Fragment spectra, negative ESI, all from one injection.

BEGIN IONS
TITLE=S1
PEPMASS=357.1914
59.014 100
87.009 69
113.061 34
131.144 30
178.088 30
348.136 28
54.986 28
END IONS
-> Ion formula probably C18H29O7-. (p = 0.74) The spectrum may be mixed. Elutes at 626 s. CE 30.

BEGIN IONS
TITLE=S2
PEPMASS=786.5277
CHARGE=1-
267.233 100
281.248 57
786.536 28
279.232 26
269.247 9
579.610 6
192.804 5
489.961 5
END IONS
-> Fragments: 281.248 C18H33O2-, 279.232 C18H31O2-, 267.233 C17H31O2-. Ion formula probably C42H77NO10P-. (p = 0.62). Elutes at 626 s. CE 30.

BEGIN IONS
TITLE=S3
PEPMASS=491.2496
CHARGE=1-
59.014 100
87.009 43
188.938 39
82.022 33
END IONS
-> Ion formula C23H39O11-; adduct and structure open. A better scan would help confirm this. (p = 0.91) The spectrum may be mixed. Elutes at 625 s. CE 30.

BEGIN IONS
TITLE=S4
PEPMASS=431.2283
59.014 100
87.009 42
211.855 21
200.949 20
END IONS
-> Ion formula C21H35O9-; adduct and structure open. A better scan would help confirm this. (p = 0.95) The spectrum may be mixed. Elutes at 626 s. CE 30.

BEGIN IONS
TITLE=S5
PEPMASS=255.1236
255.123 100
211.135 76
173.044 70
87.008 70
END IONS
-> Ion formula C13H19O5-; adduct and structure open. A better scan would help confirm this. The spectrum may be mixed. Elutes at 626 s. CE 30.

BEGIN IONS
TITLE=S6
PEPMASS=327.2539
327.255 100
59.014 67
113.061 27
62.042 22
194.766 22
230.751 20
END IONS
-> Fragment formulas: 113.061 C6H9O2-, 59.014 C2H3O2-. Ion formula probably C19H35O4-. (p = 0.89) The spectrum may be mixed. Elutes at 625 s. CE 30.

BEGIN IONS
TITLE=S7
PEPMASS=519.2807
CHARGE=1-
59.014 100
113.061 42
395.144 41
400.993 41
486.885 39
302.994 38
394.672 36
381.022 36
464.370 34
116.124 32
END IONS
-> Ion formula C25H43O11-; adduct and structure open. A better scan would help confirm this. Some main peaks are unassigned, so the spectrum may be mixed. The spectrum may be mixed. Elutes at 625 s. CE 30.

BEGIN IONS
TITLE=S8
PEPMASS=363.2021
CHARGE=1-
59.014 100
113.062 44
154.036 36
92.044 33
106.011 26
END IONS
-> Peaks explained: 113.062 C6H9O2-, 59.014 C2H3O2-. Ion formula probably C17H31O8-. (p = 0.82). Elutes at 627 s. CE 30.

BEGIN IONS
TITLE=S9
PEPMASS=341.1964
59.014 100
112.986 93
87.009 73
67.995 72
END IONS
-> Ion formula probably C18H29O6-. A better scan would help confirm this. (p = 0.70) The spectrum may be mixed. Elutes at 625 s. CE 30.

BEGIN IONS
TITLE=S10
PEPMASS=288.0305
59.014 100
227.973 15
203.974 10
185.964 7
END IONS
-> Candidate ion formulas, none certain: C7H15NO7PS- 0.17. The spectrum may be mixed. Elutes at 626 s. CE 30.

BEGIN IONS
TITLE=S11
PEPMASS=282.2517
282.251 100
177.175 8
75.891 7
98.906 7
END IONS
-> Ion formula probably C18H33O2-. What was isolated is the M+1 isotope of that ion. Elutes at 626 s. CE 30.

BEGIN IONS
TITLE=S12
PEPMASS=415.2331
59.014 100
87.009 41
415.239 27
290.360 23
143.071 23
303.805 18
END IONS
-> Peaks explained: 143.071 C7H11O3-, 87.009 C3H3O3-, 59.014 C2H3O2-. Ion formula probably C21H35O8-. (p = 0.90) The spectrum may be mixed. Elutes at 627 s. CE 30.

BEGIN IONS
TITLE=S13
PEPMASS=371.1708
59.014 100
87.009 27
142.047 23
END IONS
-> Main product ions: 87.009 C3H3O3-, 59.014 C2H3O2-. Ion formula probably C18H27O8-. (p = 0.81) The spectrum may be mixed. Elutes at 626 s. CE 30.

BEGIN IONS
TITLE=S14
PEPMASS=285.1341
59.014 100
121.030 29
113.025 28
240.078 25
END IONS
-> Fragments: 121.030 C7H5O2-, 113.025 C5H5O3-, 59.014 C2H3O2-. Ion formula probably C14H21O6-. (p = 0.79) The spectrum may be mixed. Elutes at 626 s. CE 30.

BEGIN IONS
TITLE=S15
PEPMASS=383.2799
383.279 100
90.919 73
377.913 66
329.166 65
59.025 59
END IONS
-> Ion formula probably C22H39O5-. A better scan would help confirm this. Some main peaks are unassigned, so the spectrum may be mixed. The spectrum may be mixed. Elutes at 625 s. CE 30.

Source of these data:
Sample origin: Caenorhabditis elegans
Acquired on: Thermo Orbitrap ID-X Tribrid
Preparation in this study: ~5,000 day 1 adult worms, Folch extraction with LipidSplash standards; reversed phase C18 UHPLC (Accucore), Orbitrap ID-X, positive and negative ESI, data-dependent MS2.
This injection: material: whole worms (day 1 adults); medium: NGM plates with OP50, 51 mM NaCl; method: negative mode lipidomics, C18; time: day 1 adult; genotype: osm-8(dr170) mutant
Data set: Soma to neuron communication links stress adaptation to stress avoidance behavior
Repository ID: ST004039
